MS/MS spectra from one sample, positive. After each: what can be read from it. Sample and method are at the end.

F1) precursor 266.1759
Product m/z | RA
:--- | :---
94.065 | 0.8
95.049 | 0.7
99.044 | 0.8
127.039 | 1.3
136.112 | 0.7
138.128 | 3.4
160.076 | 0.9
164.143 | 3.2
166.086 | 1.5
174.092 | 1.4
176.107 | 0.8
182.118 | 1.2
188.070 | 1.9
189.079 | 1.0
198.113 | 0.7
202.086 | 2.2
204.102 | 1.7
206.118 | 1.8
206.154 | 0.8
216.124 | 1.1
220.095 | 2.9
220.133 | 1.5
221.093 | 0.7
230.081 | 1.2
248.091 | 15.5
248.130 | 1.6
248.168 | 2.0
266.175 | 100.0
Tentative composition C15H24NO3+. A better scan would help confirm this. Elutes at 1.6 min.

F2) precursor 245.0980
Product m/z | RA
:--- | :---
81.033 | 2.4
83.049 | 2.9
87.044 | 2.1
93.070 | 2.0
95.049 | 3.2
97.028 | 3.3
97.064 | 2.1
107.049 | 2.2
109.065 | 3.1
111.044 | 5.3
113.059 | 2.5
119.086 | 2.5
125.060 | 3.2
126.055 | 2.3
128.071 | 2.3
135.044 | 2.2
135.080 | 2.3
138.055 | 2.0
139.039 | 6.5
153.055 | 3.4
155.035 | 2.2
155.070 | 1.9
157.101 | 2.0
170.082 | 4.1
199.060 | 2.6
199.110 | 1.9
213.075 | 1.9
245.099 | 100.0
Tentative composition C9H18NaO6+. A better scan would help confirm this. (p = 0.64). Elutes at 1.6 min.
Peak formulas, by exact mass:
- 81.033 = C5H5O+
- 83.049 = C5H7O+
- 87.044 = C4H7O2+
- 93.070 = C7H9+
- 95.049 = C6H7O+
- 97.028 = C5H5O2+
- 97.064 = C6H9O+
- 107.049 = C7H7O+
- 109.065 = C7H9O+
- 111.044 = C6H7O2+
- 113.059 = C6H9O2+
- 119.086 = C9H11+
- 125.060 = C7H9O2+
- 135.044 = C8H7O2+
- 139.039 = C7H7O3+
- 153.055 = C8H9O3+ loss of CH9NaO3
- 155.070 = C8H11O3+ loss of CH7NaO3
- 245.099 = precursor

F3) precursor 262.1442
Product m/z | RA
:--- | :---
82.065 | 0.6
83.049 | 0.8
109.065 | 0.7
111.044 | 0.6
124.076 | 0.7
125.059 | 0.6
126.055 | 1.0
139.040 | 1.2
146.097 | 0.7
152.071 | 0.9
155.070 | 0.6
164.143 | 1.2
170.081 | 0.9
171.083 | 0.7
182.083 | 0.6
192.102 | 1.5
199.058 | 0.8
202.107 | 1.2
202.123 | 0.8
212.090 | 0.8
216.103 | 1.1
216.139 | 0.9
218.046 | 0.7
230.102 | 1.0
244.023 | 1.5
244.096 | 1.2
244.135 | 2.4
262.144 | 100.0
Tentative composition C15H20NO3+. (p = 0.83). Elutes at 1.6 min.
Peak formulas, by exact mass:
- 82.065 = C5H8N+
- 83.049 = C5H7O+
- 109.065 = C7H9O+
- 111.044 = C6H7O2+
- 124.076 = C7H10NO+
- 125.059 = C7H9O2+
- 126.055 = C6H8NO2+
- 139.040 = C7H7O3+
- 146.097 = C10H12N+
- 152.071 = C8H10NO2+
- 155.070 = C8H11O3+
- 164.143 = C11H18N+ loss of C4H2O3
- 170.081 = C8H12NO3+ loss of C7H8
- 192.102 = C11H14NO2+ loss of C4H6O
- 202.123 = C13H16NO+ loss of C2H4O2
- 216.103 = C13H14NO2+ loss of C2H6O
- 216.139 = C14H18NO+ loss of CH2O2
- 262.144 = precursor

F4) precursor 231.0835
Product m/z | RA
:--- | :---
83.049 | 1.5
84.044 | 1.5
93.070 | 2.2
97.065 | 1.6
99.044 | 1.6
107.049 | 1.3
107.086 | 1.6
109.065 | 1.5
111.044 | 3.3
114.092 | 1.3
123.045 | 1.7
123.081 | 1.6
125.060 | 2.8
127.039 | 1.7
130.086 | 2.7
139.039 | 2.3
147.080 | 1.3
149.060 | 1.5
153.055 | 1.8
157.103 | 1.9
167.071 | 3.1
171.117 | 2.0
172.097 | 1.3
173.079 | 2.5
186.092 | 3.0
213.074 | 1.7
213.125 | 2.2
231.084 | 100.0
Tentative composition C8H16NaO6+. The call may need more than this one scan. (p = 0.76). Elutes at 1.6 min.
Peak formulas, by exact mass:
- 83.049 = C5H7O+
- 93.070 = C7H9+
- 97.065 = C6H9O+
- 99.044 = C5H7O2+
- 107.049 = C7H7O+
- 109.065 = C7H9O+
- 111.044 = C6H7O2+
- 123.045 = C7H7O2+
- 123.081 = C8H11O+
- 125.060 = C7H9O2+
- 127.039 = C6H7O3+
- 139.039 = C7H7O3+ loss of CH9NaO3
- 153.055 = C8H9O3+ loss of H7NaO3
- 173.079 = C6H14NaO4+ loss of C2H2O2
- 213.074 = C8H14NaO5+ loss of H2O
- 231.084 = precursor

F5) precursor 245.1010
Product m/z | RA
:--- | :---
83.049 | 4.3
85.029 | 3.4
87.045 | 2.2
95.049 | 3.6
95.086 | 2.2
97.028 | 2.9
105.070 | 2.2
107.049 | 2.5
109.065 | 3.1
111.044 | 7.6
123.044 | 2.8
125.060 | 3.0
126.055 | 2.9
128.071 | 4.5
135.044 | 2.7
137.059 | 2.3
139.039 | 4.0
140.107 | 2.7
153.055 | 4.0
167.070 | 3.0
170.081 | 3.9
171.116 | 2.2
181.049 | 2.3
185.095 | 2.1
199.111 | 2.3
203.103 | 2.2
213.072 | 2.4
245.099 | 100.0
Losses from the precursor: C6H10O5 to 83.049. Small ions: 170.081 C8H12NO3+, 153.055 C8H9O3+, 140.107 C8H14NO+, 139.039 C7H7O3+, 128.071 C6H10NO2+, 126.055 C6H8NO2+, 125.060 C7H9O2+, 123.044 C7H7O2+, 111.044 C6H7O2+, 109.065 C7H9O+, 105.070 C8H9+, 97.028 C5H5O2+, 95.086 C7H11+, 95.049 C6H7O+, 87.045 C4H7O2+, 85.029 C4H5O2+, 83.049 C5H7O+. Formula: undetermined. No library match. Elutes at 1.7 min.

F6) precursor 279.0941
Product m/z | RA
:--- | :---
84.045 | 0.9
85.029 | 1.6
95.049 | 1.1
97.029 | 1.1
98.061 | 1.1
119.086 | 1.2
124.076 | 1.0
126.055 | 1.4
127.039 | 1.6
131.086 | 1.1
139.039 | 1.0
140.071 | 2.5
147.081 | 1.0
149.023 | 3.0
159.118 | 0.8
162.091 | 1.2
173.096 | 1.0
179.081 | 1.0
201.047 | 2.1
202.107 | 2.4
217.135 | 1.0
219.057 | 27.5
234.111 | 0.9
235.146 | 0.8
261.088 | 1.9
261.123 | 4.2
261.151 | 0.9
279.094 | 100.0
Tentative composition C18H16OP+. A better scan would help confirm this. Elutes at 1.7 min.

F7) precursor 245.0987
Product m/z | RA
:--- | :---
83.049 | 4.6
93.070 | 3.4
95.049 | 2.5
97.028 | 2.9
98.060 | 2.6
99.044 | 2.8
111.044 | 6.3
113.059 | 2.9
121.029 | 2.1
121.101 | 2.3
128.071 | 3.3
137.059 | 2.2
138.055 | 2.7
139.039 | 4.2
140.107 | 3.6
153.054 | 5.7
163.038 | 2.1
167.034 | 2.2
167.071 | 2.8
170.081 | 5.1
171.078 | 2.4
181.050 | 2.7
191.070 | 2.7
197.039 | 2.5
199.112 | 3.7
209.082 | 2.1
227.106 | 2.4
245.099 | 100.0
Small ions: 170.081 C8H12NO3+, 121.101 C9H13+, 95.049 C6H7O+, 93.070 C7H9+, 83.049 C5H7O+. Formula: undetermined. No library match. Elutes at 1.7 min.

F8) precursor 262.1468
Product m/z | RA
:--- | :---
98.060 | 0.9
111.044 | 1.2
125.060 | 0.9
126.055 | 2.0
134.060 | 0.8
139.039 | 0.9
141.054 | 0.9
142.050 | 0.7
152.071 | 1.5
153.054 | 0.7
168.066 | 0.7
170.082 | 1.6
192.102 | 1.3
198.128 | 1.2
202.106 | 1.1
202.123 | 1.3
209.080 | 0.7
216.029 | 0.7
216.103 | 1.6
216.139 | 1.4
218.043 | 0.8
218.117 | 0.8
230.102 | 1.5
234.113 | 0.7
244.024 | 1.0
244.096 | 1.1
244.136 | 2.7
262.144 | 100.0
Losses from the precursor: H2O to 244.136. Formula candidates: C12H24NO3S+ (45% of fragment height). If right, neutral C12H23NO3S, [M+H]+. Assuming C12H24NO3S+: fragment formulas: 244.136 C12H22NO2S+, 170.082 C8H12NO3+, 142.050 C6H8NO3+, 141.054 C7H9O3+, 139.039 C7H7O3+, 134.060 C8H8NO+, 126.055 C6H8NO2+, 125.060 C7H9O2+, 111.044 C6H7O2+, 98.060 C5H8NO+. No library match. Elutes at 1.7 min.

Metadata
Source given for the study: environmental samples
Mass spectrometer: Q Exactive
Preparation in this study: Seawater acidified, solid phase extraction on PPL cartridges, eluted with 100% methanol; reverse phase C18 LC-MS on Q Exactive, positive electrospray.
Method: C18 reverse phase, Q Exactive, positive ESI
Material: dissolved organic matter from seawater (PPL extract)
Extract: solid phase extraction (PPL), methanol
Title: Lab ETNP 2017 and 2018
